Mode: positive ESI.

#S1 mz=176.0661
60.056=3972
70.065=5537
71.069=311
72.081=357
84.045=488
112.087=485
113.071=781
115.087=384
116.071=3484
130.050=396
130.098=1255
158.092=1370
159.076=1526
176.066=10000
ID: Low-mass fragments fit 130.050 C5H8NO3+, 113.071 C5H9N2O+. Retention time: 23 s.

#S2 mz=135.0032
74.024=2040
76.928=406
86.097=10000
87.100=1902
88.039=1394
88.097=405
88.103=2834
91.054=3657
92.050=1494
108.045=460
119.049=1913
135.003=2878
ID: No annotation. Retention time: 23 s.

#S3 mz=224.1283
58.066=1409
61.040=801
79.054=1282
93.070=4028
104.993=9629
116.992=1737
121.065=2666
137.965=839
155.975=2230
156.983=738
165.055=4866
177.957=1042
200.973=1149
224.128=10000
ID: Ion formula probably C12H18NO3+. Retention time: 24 s.

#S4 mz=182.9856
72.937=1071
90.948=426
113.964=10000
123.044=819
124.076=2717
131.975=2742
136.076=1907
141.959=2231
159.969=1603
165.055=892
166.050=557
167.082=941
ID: Likely inorganic or metal-containing ion. (p = 0.80). Retention time: 26 s.

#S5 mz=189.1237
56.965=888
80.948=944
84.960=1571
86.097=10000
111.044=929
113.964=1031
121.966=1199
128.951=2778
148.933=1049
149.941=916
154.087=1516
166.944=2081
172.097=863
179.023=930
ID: Ion C8H17N2O3+, likely [M+H]+ of C8H16N2O3; structure open. (p = 0.85). Retention time: 27 s.
Assigned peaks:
  172.097 = C8H14NO3+ (NH3 lost)
  154.087 = C8H12NO2+ (H2O + NH3 lost)
  111.044 = C6H7O2+ (C2H10N2O lost)
  86.097 = C5H12N+ (C3H5NO3 lost)

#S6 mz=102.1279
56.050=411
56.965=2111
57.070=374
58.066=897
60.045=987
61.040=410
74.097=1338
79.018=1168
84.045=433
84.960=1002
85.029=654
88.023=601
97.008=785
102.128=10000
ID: Ion C6H16N+, likely [M+H]+ of C6H15N; structure open. Retention time: 27 s.

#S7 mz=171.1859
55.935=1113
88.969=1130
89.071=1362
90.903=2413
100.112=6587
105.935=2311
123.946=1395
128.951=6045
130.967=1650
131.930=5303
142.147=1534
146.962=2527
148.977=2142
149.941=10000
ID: Ion C10H23N2+, likely [M+H]+ of C10H22N2; structure open. Much of the strong signal is not assigned to this ion. Retention time: 27 s.

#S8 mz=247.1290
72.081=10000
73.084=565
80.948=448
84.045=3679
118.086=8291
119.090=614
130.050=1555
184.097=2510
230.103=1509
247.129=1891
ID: [M+H]+ of C10H18N2O5, probably gamma-glutamylvaline, CC(C)C(NC(=O)CCC(N)C(=O)O)C(=O)O. Class: Carboxylic acids and derivatives. (p = 0.71). Retention time: 28 s.
Assigned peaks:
  247.129 = C10H19N2O5+ (precursor)
  230.103 = C10H16NO5+ (NH3 lost)
  184.097 = C9H14NO3+ (CH5NO2 lost)
  130.050 = C5H8NO3+ from *C(=O)CCC(N)C(=O)O
  118.086 = C5H12NO2+ from *NC(C(=O)O)C(C)C
  84.045 = C4H6NO+ (C6H13NO4 lost)
  72.081 = C4H10N+ valine immonium
Ranked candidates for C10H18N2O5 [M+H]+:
  gamma-glutamylvaline, CC(C)C(NC(=O)CCC(N)C(=O)O)C(=O)O, p=0.71
  2-amino-5-[[(1S)-1-carboxybutyl]amino]-5-oxopentanoic acid, CCCC(NC(=O)CCC(N)C(=O)O)C(=O)O, p=0.04
  none of these, p=0.25

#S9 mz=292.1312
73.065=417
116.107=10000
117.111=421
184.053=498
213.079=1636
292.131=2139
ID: Formula candidates: C12H23NO5P+ (43% of fragment height). Low-mass fragments fit 116.107 C6H14NO+. Retention time: 28 s.

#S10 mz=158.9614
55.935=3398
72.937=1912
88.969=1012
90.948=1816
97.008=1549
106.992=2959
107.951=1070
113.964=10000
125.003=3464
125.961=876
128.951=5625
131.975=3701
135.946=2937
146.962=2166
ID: Likely inorganic or metal-containing ion. (p = 0.80). Retention time: 29 s.

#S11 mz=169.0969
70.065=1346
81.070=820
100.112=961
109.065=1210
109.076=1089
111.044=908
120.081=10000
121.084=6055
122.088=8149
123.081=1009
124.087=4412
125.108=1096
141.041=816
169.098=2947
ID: Ion formula C8H13N2O2+; adduct and structure open. Retention time: 29 s.

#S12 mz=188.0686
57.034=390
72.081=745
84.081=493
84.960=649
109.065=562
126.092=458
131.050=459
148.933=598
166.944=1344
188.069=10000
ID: Ion formula probably C9H11NNaO2+. This ion alone may not settle the call. Retention time: 30 s.

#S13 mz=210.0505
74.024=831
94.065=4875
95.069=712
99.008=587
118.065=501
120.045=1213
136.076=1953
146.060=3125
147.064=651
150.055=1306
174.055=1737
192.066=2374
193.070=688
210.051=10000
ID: Low-mass fragments fit 99.008 C4H3O3+, 74.024 C2H4NO2+. Retention time: 30 s.

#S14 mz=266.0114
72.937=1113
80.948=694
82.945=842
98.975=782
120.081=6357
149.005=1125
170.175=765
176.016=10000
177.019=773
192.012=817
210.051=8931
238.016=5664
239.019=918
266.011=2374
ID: Precursor loses CO to 238.016. Retention time: 31 s.

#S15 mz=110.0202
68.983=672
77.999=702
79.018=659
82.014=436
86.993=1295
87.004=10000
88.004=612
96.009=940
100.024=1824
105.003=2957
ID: Reads as magnesium adduct ion (MgC2H4N3O+). (p = 0.65). Retention time: 31 s.
